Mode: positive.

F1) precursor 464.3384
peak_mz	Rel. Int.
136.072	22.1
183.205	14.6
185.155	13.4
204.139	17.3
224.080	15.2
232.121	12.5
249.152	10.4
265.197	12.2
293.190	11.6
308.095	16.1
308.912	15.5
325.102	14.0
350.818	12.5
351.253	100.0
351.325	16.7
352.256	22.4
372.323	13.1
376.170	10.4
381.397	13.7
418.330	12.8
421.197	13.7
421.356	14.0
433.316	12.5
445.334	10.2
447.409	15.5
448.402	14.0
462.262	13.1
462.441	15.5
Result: Precursor loses CH2O2 to 418.330. No confident formula. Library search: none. Elutes at 8.1 min.

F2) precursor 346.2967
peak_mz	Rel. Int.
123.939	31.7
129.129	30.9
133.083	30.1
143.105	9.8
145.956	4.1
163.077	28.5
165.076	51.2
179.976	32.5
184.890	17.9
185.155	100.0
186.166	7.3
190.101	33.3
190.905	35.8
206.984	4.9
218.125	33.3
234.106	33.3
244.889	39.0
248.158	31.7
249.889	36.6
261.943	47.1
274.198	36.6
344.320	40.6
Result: Tentative composition C19H40NO4+. Some main peaks are unassigned, so the spectrum may be mixed. Elutes at 8.2 min.

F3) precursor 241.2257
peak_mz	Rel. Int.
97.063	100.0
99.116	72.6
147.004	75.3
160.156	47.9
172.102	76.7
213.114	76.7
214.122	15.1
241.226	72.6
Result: Small ions: 99.116 C7H15+. No confident formula. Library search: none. Elutes at 8.5 min.

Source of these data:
Listed for the study as a whole: Homo sapiens, environmental samples
Acquired on: maXis
Preparation in this study: Skin swabs extracted; C18 reversed-phase LC-MS/MS, positive mode, maXis qTOF.
Material: hand wipe
Method: C18 reversed-phase, positive mode, maXis
Title: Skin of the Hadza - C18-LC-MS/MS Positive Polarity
Tags: food, honey, plants, environment
